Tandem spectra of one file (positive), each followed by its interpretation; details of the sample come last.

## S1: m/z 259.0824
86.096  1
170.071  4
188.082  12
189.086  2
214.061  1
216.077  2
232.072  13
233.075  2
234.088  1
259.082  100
Ion C12H11N4O3+, likely [M+H]+ of C12H10N4O3; structure open. Likely class: Pteridines and derivatives. (p = 0.85). Retention time: 2.0 min.
Chance of each structure for C12H10N4O3 [M+H]+: 11-hydroxylumichrome, Cc1cc2nc3[nH]c(=O)[nH]c(=O)c3nc2cc1CO (0.17) | 8-methoxy-7-methyl-1H-benzo[g]pteridine-2,4-dione, COc1cc2nc3[nH]c(=O)[nH]c(=O)c3nc2cc1C (0.04) | 8-(hydroxymethyl)-7-methyl-1H-benzo[g]pteridine-2,4-dione, Cc1cc2nc3c(=O)[nH]c(=O)nc-3[nH]c2cc1CO (in silico) (0.03) | none of these (0.76)
Peak formulas, by exact mass: 170.071 = C10H8N3+ | 188.082 = C10H10N3O+ | 214.061 = C11H8N3O2+ | 216.077 = C11H10N3O2+ | 232.072 = C11H10N3O3+ | 259.082 = precursor

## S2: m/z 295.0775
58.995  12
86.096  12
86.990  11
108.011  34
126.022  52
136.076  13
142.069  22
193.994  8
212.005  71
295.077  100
Ion C10H19N2O4S2+, likely [M+H]+ of C10H18N2O4S2; structure open. Likely class: Carboxylic acids and derivatives. (p = 0.81). Retention time: 2.0 min.
Chance of each structure for C10H18N2O4S2 [M+H]+: CCC(C)C1=NC(C(=O)NCCS(=O)(=O)O)CS1 (0.48) | none of these (0.52)
Peak formulas, by exact mass: 58.995 = C2H3S+ | 86.096 = C5H12N+ | 86.990 = C3H3OS+ | 108.011 = C2H6NO2S+ | 126.022 = C2H8NO3S+ | 136.076 = C8H10NO+ | 142.069 = C7H12NS+ | 193.994 = C5H8NO3S2+ | 212.005 = C5H10NO4S2+ | 295.077 = precursor

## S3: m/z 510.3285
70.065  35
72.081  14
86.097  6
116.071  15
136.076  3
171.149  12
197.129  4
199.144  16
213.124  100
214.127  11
[M+H]+ of C25H43N5O6; a weak lead is CC(C)C(N)C(=O)NC(C(=O)NC(C(=O)N1CCCC1C(=O)N1CCCC1C(=O)O)C(C)C)C(C)C or something close to it. Likely class: Polypeptides. (p = 0.66). Retention time: 2.0 min.
Chance of each structure for C25H43N5O6 [M+H]+: CC(C)C(N)C(=O)NC(C(=O)NC(C(=O)N1CCCC1C(=O)N1CCCC1C(=O)O)C(C)C)C(C)C (0.66) | none of these (0.34)
Peak formulas, by exact mass: 70.065 = C4H8N+ | 72.081 = C4H10N+ | 86.097 = C5H12N+ | 116.071 = C5H10NO2+ | 171.149 = C9H19N2O+ | 197.129 = C10H17N2O2+ | 199.144 = C10H19N2O2+ | 213.124 = C10H17N2O3+

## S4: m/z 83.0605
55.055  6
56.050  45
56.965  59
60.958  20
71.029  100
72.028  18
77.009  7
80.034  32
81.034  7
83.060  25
Tentative composition C4H7N2+. This spectrum alone may not be enough to confirm it. Some main peaks are unassigned, so the spectrum may be mixed. Retention time: 1.8 min.

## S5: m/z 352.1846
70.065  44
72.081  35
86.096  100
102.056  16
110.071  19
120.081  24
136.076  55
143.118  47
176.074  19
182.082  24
[M+H]+ of C17H25N3O5; a weak lead is Gly-Ile-Tyr, CCC(C)C(NC(=O)CN)C(=O)NC(Cc1ccc(O)cc1)C(=O)O or something close to it. (p = 0.51). Retention time: 1.7 min.
Chance of each structure for C17H25N3O5 [M+H]+: Gly-Leu-Tyr, CC(C)CC(NC(=O)CN)C(=O)NC(Cc1ccc(O)cc1)C(=O)O (0.07) | Gly-Ile-Tyr, CCC(C)C(NC(=O)CN)C(=O)NC(Cc1ccc(O)cc1)C(=O)O (0.06) | Ile-Gly-Tyr, CCC(C)C(N)C(=O)NCC(=O)NC(Cc1ccc(O)cc1)C(=O)O (0.06) | Leu-Gly-Tyr, CC(C)CC(N)C(=O)NCC(=O)NC(Cc1ccc(O)cc1)C(=O)O (0.05) | none of these (0.76)
Peak formulas, by exact mass: 70.065 = C4H8N+ | 72.081 = C4H10N+ | 86.096 = C5H12N+ | 102.056 = C4H8NO2+ | 110.071 = C5H8N3+ | 120.081 = C8H10N+ | 136.076 = C8H10NO+ | 143.118 = C7H15N2O+ | 182.082 = C9H12NO3+

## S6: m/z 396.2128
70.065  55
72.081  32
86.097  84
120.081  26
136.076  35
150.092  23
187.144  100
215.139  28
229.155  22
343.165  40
Ion C19H30N3O6+, likely [M+H]+ of C19H29N3O6; structure open. (p = 0.96). Retention time: 1.8 min.
Chance of each structure for C19H29N3O6 [M+H]+: Leu-Thr-Tyr, CC(C)CC(N)C(=O)NC(C(=O)NC(Cc1ccc(O)cc1)C(=O)O)C(C)O (0.08) | Thr-Leu-Tyr, CC(C)CC(NC(=O)C(N)C(C)O)C(=O)NC(Cc1ccc(O)cc1)C(=O)O (0.03) | none of these (0.89)
Peak formulas, by exact mass: 70.065 = C4H8N+ | 72.081 = C4H10N+ | 86.097 = C5H12N+ | 120.081 = C8H10N+ | 136.076 = C8H10NO+ | 150.092 = C9H12NO+ | 187.144 = C9H19N2O2+ | 215.139 = C10H19N2O3+ | 229.155 = C11H21N2O3+ | 343.165 = C19H23N2O4+

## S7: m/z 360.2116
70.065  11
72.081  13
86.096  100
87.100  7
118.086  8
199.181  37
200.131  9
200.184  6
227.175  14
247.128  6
[M+H]+ of C16H29N3O6; a weak lead is Leu-Asp-Ile, CCC(C)C(NC(=O)C(CC(=O)O)NC(=O)C(N)CC(C)C)C(=O)O or something close to it. (p = 0.51). Retention time: 1.6 min.
Peak formulas, by exact mass: 70.065 = C4H8N+ | 72.081 = C4H10N+ | 86.096 = C5H12N+ | 118.086 = C5H12NO2+ | 199.181 = C11H23N2O+ | 227.175 = C12H23N2O2+ | 247.128 = C10H19N2O5+

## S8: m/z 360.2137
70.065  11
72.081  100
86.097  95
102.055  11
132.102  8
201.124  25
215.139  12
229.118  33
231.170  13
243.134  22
Ion C16H30N3O6+, likely [M+H]+ of C16H29N3O6; structure open. (p = 1.00). Retention time: 2.0 min.
Chance of each structure for C16H29N3O6 [M+H]+: Val-Glu-Ile, CCC(C)C(NC(=O)C(CCC(=O)O)NC(=O)C(N)C(C)C)C(=O)O (0.07) | Glu-Val-Ile, CCC(C)C(NC(=O)C(NC(=O)C(N)CCC(=O)O)C(C)C)C(=O)O (0.03) | none of these (0.90)
Peak formulas, by exact mass: 70.065 = C4H8N+ | 72.081 = C4H10N+ | 86.097 = C5H12N+ | 102.055 = C4H8NO2+ | 132.102 = C6H14NO2+ | 201.124 = C9H17N2O3+ | 215.139 = C10H19N2O3+ | 229.118 = C10H17N2O4+ | 231.170 = C11H23N2O3+ | 243.134 = C11H19N2O4+

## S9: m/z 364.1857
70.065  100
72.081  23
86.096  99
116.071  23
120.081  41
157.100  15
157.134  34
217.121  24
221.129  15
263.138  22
[M+H]+ of C18H25N3O5; a weak lead is Thr-Pro-Phe, CC(O)C(N)C(=O)N1CCCC1C(=O)NC(Cc1ccccc1)C(=O)O or something close to it. This scan alone may not settle the call. (p = 0.67). Retention time: 2.0 min.
Chance of each structure for C18H25N3O5 [M+H]+: Thr-Pro-Phe, CC(O)C(N)C(=O)N1CCCC1C(=O)NC(Cc1ccccc1)C(=O)O (0.67) | none of these (0.33)
Peak formulas, by exact mass: 70.065 = C4H8N+ | 72.081 = C4H10N+ | 86.096 = C5H12N+ | 116.071 = C5H10NO2+ | 120.081 = C8H10N+ | 157.134 = C8H17N2O+ | 221.129 = C12H17N2O2+ | 263.138 = C14H19N2O3+

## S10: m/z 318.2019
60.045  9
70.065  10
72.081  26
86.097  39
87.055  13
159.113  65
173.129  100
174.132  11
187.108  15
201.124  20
[M+H]+ of C14H27N3O5; a weak lead is Ser-Val-Leu, CC(C)CC(NC(=O)C(NC(=O)C(N)CO)C(C)C)C(=O)O or something close to it. Likely class: Carboxylic acids and derivatives. (p = 0.52). Retention time: 1.7 min.
Chance of each structure for C14H27N3O5 [M+H]+: Ser-Val-Ile, CCC(C)C(NC(=O)C(NC(=O)C(N)CO)C(C)C)C(=O)O (0.20) | Ser-Val-Leu, CC(C)CC(NC(=O)C(NC(=O)C(N)CO)C(C)C)C(=O)O (0.15) | Ser-Leu-Val, CC(C)CC(NC(=O)C(N)CO)C(=O)NC(C(=O)O)C(C)C (0.07) | none of these (0.58)
Peak formulas, by exact mass: 60.045 = C2H6NO+ | 70.065 = C4H8N+ | 72.081 = C4H10N+ | 86.097 = C5H12N+ | 87.055 = C3H7N2O+ | 159.113 = C7H15N2O2+ | 173.129 = C8H17N2O2+ | 187.108 = C8H15N2O3+ | 201.124 = C9H17N2O3+

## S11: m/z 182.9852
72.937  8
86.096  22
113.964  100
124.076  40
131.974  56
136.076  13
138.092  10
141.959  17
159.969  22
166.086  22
Likely iron adduct ion: FeC5H7N2O2+. (p = 0.77). Retention time: 1.6 min.

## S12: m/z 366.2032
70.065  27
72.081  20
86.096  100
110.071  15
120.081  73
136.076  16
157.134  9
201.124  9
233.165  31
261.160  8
[M+H]+ of C18H27N3O5; a weak lead is Ser-Leu-Phe, CC(C)CC(NC(=O)C(N)CO)C(=O)NC(Cc1ccccc1)C(=O)O or something close to it. Likely class: Polypeptides. (p = 0.52). Retention time: 1.8 min.
Peak formulas, by exact mass: 70.065 = C4H8N+ | 72.081 = C4H10N+ | 86.096 = C5H12N+ | 110.071 = C5H8N3+ | 120.081 = C8H10N+ | 136.076 = C8H10NO+ | 157.134 = C8H17N2O+ | 201.124 = C9H17N2O3+ | 233.165 = C14H21N2O+ | 261.160 = C15H21N2O2+

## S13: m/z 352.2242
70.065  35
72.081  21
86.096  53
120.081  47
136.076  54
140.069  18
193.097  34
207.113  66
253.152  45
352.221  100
Small ions: 120.081 C8H10N+, 86.096 C5H12N+, 72.081 C4H10N+, 70.065 C4H8N+. Commonly read as 120.081 (phenylalanine immonium), 86.096 (leucine or isoleucine immonium), 70.065 (proline immonium), though other structures fit. No formula scored well. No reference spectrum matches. Retention time: 2.1 min.

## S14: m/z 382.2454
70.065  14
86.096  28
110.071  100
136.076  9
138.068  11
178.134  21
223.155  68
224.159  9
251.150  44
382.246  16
[M+H]+ of C18H31N5O4; a weak lead is CCC(C)C(NC(=O)C(Cc1cnc[nH]1)NC(=O)C(N)CC(C)C)C(=O)O or something close to it. (p = 0.52). Retention time: 1.7 min.
Peak formulas, by exact mass: 70.065 = C4H8N+ | 86.096 = C5H12N+ | 110.071 = C5H8N3+ | 136.076 = C8H10NO+ | 138.068 = C8H10O2+• | 178.134 = C10H16N3+ | 223.155 = C11H19N4O+ | 251.150 = C12H19N4O2+ | 382.246 = precursor

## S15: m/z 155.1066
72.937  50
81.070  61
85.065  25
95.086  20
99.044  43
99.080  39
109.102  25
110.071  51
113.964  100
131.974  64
Precursor loses C4H8 to 99.044, C2H4O2 to 95.086. Small ions: 95.086 C7H11+, 81.070 C6H9+. No formula scored well. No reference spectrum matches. Retention time: 1.9 min.

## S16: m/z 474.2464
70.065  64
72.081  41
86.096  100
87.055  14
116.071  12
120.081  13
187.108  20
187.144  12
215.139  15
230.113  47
Small ions: 120.081 C8H10N+, 116.071 C5H10NO2+, 87.055 C3H7N2O+, 86.096 C5H12N+, 72.081 C4H10N+, 70.065 C4H8N+. Commonly read as 86.096 (leucine or isoleucine immonium), 70.065 (proline immonium), though other structures fit. No formula scored well. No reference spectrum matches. Retention time: 1.9 min.

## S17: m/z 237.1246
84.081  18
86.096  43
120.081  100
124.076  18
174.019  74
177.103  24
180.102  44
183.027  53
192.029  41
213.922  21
Tentative composition C12H17N2O3+. Likely class: Carboxylic acids and derivatives. (p = 0.53). Retention time: 2.1 min.
Peak formulas, by exact mass: 84.081 = C5H10N+ | 86.096 = C5H12N+ | 120.081 = C8H10N+ | 124.076 = C7H10NO+ | 177.103 = C10H13N2O+ | 180.102 = C10H14NO2+

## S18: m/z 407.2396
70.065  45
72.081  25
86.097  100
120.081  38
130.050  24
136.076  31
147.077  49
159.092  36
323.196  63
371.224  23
Small ions: 159.092 C10H11N2+, 130.050 C5H8NO3+, 120.081 C8H10N+, 86.097 C5H12N+, 72.081 C4H10N+, 70.065 C4H8N+. Commonly read as 159.092 (tryptophan immonium), 120.081 (phenylalanine immonium), 86.097 (leucine or isoleucine immonium), though other structures fit. Tentative formulas, best first: C18H35N2O8+ (score 0.08, explains 84%). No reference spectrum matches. Retention time: 1.7 min.

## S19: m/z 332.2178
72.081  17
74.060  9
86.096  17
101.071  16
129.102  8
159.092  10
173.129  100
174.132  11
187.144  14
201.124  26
Ion C15H30N3O5+, likely [M+H]+ of C15H29N3O5; structure open. (p = 0.95). Retention time: 1.7 min.
Chance of each structure for C15H29N3O5 [M+H]+: Thr-Val-Leu, CC(C)CC(NC(=O)C(NC(=O)C(N)C(C)O)C(C)C)C(=O)O (0.20) | Thr-Val-Ile, CCC(C)C(NC(=O)C(NC(=O)C(N)C(C)O)C(C)C)C(=O)O (0.14) | none of these (0.66)
Peak formulas, by exact mass: 72.081 = C4H10N+ | 74.060 = C3H8NO+ | 86.096 = C5H12N+ | 101.071 = C4H9N2O+ | 129.102 = C6H13N2O+ | 159.092 = C10H11N2+ | 173.129 = C8H17N2O2+ | 187.144 = C9H19N2O2+ | 201.124 = C9H17N2O3+

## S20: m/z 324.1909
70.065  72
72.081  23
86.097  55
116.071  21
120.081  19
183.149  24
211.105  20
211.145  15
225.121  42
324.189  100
Ion C14H27N3NaO4+, likely [M+Na]+ of C14H27N3O4; structure open. (p = 0.77). Retention time: 1.9 min.
Peak formulas, by exact mass: 70.065 = C4H8N+ | 72.081 = C4H10N+ | 86.097 = C5H12N+ | 116.071 = C5H10NO2+ | 120.081 = C8H10N+ | 183.149 = C10H19N2O+ | 211.105 = C8H16N2NaO3+ | 211.145 = C11H19N2O2+ | 225.121 = C9H18N2NaO3+ | 324.189 = precursor

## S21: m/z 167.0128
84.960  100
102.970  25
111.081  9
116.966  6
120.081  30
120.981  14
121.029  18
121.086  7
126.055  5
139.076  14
Reads as inorganic or metal-containing ion. This scan alone may not settle the call. (p = 0.78). Retention time: 1.6 min.

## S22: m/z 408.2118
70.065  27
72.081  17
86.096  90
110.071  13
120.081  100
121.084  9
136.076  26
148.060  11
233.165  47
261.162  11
[M+H]+ of C20H29N3O6; a weak lead is Leu-Phe-Glu, CC(C)CC(N)C(=O)NC(Cc1ccccc1)C(=O)NC(CCC(=O)O)C(=O)O or something close to it. Likely class: Polypeptides. (p = 0.52). Retention time: 2.0 min.
Chance of each structure for C20H29N3O6 [M+H]+: Ile-Phe-Glu, CCC(C)C(N)C(=O)NC(Cc1ccccc1)C(=O)NC(CCC(=O)O)C(=O)O (0.17) | Leu-Phe-Glu, CC(C)CC(N)C(=O)NC(Cc1ccccc1)C(=O)NC(CCC(=O)O)C(=O)O (0.12) | none of these (0.71)
Peak formulas, by exact mass: 70.065 = C4H8N+ | 72.081 = C4H10N+ | 86.096 = C5H12N+ | 110.071 = C5H8N3+ | 120.081 = C8H10N+ | 136.076 = C8H10NO+ | 148.060 = C5H10NO4+ | 233.165 = C14H21N2O+

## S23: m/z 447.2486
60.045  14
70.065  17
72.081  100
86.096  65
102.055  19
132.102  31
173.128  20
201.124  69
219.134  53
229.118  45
Tentative composition C19H35N4O8+. (p = 0.63). Retention time: 1.8 min.
Peak formulas, by exact mass: 60.045 = C2H6NO+ | 70.065 = C4H8N+ | 72.081 = C4H10N+ | 86.096 = C5H12N+ | 102.055 = C4H8NO2+ | 132.102 = C6H14NO2+ | 173.128 = C8H17N2O2+ | 201.124 = C9H17N2O3+ | 219.134 = C9H19N2O4+ | 229.118 = C10H17N2O4+

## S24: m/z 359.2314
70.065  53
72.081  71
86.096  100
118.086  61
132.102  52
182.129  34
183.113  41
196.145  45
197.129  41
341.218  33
[M+H]+ of C16H30N4O5; a weak lead is Gln-Val-Leu, CC(C)CC(NC(=O)C(NC(=O)C(N)CCC(N)=O)C(C)C)C(=O)O or something close to it. (p = 0.51). Retention time: 1.8 min.
Chance of each structure for C16H30N4O5 [M+H]+: Gln-Val-Leu, CC(C)CC(NC(=O)C(NC(=O)C(N)CCC(N)=O)C(C)C)C(=O)O (0.17) | Gln-Val-Ile, CCC(C)C(NC(=O)C(NC(=O)C(N)CCC(N)=O)C(C)C)C(=O)O (0.10) | Gln-Leu-Val, CC(C)CC(NC(=O)C(N)CCC(N)=O)C(=O)NC(C(=O)O)C(C)C (0.05) | none of these (0.68)
Peak formulas, by exact mass: 70.065 = C4H8N+ | 72.081 = C4H10N+ | 86.096 = C5H12N+ | 118.086 = C5H12NO2+ | 132.102 = C6H14NO2+ | 182.129 = C9H16N3O+ | 183.113 = C9H15N2O2+ | 196.145 = C10H18N3O+ | 197.129 = C10H17N2O2+ | 341.218 = C16H29N4O4+

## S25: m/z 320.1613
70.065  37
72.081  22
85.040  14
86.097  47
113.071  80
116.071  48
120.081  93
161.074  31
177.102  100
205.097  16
Tentative composition C13H26N3O4S+. (p = 0.76). Retention time: 2.0 min.
Chance of each structure for C13H25N3O4S [M+H]+: Gly-Met-Ile, CCC(C)C(NC(=O)C(CCSC)NC(=O)CN)C(=O)O (0.12) | none of these (0.88)
Peak formulas, by exact mass: 70.065 = C4H8N+ | 72.081 = C4H10N+ | 85.040 = C3H5N2O+ | 86.097 = C5H12N+ | 113.071 = C5H9N2O+ | 116.071 = C5H10NO2+ | 120.081 = C8H10N+ | 161.074 = C6H13N2OS+ | 177.102 = C10H13N2O+ | 205.097 = C11H13N2O2+

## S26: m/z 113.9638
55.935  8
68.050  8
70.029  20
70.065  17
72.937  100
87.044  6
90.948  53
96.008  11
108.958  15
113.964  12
Likely iron adduct ion: FeC2H4NO+. (p = 0.97). Retention time: 1.7 min.

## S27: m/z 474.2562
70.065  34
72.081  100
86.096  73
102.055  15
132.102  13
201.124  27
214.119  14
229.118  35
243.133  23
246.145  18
Ion C20H36N5O8+, likely [M+H]+ of C20H35N5O8; structure open. This scan alone may not settle the call. (p = 0.90). Retention time: 1.7 min.
Peak formulas, by exact mass: 70.065 = C4H8N+ | 72.081 = C4H10N+ | 86.096 = C5H12N+ | 102.055 = C4H8NO2+ | 132.102 = C6H14NO2+ | 201.124 = C9H17N2O3+ | 214.119 = C9H16N3O3+ | 229.118 = C10H17N2O4+ | 243.133 = C11H19N2O4+ | 246.145 = C10H20N3O4+

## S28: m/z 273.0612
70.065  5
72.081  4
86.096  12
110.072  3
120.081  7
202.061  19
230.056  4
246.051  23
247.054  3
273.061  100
Ion C12H9N4O4+, likely [M+H]+ of C12H8N4O4; structure open. Likely class: Pteridines and derivatives. (p = 0.85). Retention time: 1.9 min.
Chance of each structure for C12H8N4O4 [M+H]+: 5-methyl-[1,3]benzodioxolo[5,6-g]pteridine-7,9-dione, Cn1c2nc(=O)[nH]c(=O)c-2nc2cc3c(cc21)OCO3 (0.10) | 7-methyl-2,4-dioxo-1H-benzo[g]pteridine-8-carboxylic acid, Cc1cc2nc3c(=O)[nH]c(=O)[nH]c3nc2cc1C(=O)O (0.08) | 8-methyl-2,4-dioxo-1H-benzo[g]pteridine-7-carboxylic acid, Cc1cc2nc3[nH]c(=O)[nH]c(=O)c3nc2cc1C(=O)O (0.07) | none of these (0.75)
Peak formulas, by exact mass: 202.061 = C10H8N3O2+ | 230.056 = C11H8N3O3+ | 246.051 = C11H8N3O4+ | 273.061 = precursor

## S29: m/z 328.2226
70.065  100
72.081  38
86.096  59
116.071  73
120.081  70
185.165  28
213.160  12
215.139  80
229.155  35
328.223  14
Ion C16H30N3O4+, likely [M+H]+ of C16H29N3O4; structure open. Likely class: Carboxylic acids and derivatives. (p = 1.00). Retention time: 1.8 min.
Chance of each structure for C16H29N3O4 [M+H]+: Ile-Val-Pro, CCC(C)C(N)C(=O)NC(C(=O)N1CCCC1C(=O)O)C(C)C (0.09) | Ile-Pro-Val, CCC(C)C(N)C(=O)N1CCCC1C(=O)NC(C(=O)O)C(C)C (0.07) | Val-Ile-Pro, CCC(C)C(NC(=O)C(N)C(C)C)C(=O)N1CCCC1C(=O)O (0.03) | none of these (0.81)
Peak formulas, by exact mass: 70.065 = C4H8N+ | 72.081 = C4H10N+ | 86.096 = C5H12N+ | 116.071 = C5H10NO2+ | 120.081 = C8H10N+ | 185.165 = C10H21N2O+ | 213.160 = C11H21N2O2+ | 215.139 = C10H19N2O3+ | 229.155 = C11H21N2O3+ | 328.223 = precursor

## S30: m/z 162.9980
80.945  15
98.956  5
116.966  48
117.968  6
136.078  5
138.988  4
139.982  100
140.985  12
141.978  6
Reads as inorganic or metal-containing ion. (p = 0.80). Retention time: 1.8 min.

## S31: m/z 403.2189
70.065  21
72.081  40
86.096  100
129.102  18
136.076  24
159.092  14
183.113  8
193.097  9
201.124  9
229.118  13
Ion C17H31N4O7+, likely [M+H]+ of C17H30N4O7; structure open. This scan alone may not settle the call. (p = 0.75). Retention time: 1.7 min.
Peak formulas, by exact mass: 70.065 = C4H8N+ | 72.081 = C4H10N+ | 86.096 = C5H12N+ | 129.102 = C6H13N2O+ | 136.076 = C8H10NO+ | 159.092 = C10H11N2+ | 183.113 = C9H15N2O2+ | 193.097 = C10H13N2O2+ | 201.124 = C9H17N2O3+ | 229.118 = C10H17N2O4+

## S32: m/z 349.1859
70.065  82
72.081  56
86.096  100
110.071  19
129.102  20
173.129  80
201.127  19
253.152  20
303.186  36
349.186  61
Tentative composition C17H25N4O4+. This ion alone may not settle the call. (p = 0.78). Retention time: 1.8 min.
Peak formulas, by exact mass: 70.065 = C4H8N+ | 72.081 = C4H10N+ | 86.096 = C5H12N+ | 110.071 = C5H8N3+ | 129.102 = C6H13N2O+ | 173.129 = C8H17N2O2+ | 201.127 = C14H17O+ | 349.186 = precursor

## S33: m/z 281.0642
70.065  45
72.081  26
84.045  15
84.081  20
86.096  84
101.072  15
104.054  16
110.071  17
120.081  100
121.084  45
Tentative composition C12H10N4NaO3+. This ion alone may not settle the call. Retention time: 2.0 min.

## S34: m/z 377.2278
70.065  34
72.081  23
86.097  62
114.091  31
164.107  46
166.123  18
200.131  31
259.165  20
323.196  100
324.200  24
Ion C17H33N2O7+, likely [M+H]+ of C17H32N2O7; structure open. (p = 0.88). Retention time: 1.9 min.
Peak formulas, by exact mass: 70.065 = C4H8N+ | 72.081 = C4H10N+ | 86.097 = C5H12N+ | 114.091 = C6H12NO+ | 164.107 = C10H14NO+ | 166.123 = C10H16NO+ | 200.131 = C13H16N2+• | 259.165 = C12H23N2O4+ | 323.196 = C17H27N2O4+

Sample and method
Species: Mus musculus
Acquired on: Q-Exactive
Preparation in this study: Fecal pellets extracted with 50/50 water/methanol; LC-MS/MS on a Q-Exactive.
Sample: setting: In chamber; medium: high-fat diet; material: feces; time: collection 3; treatment: intermittent hypoxia (IHH); dose: 8 weeks; extract: 50/50 water/methanol; cage: 2; latitude and longitude as deposited: 32.84 N, 117.26 W; genotype: LDLR knockout
Project: Mouse Fecal Metabolites
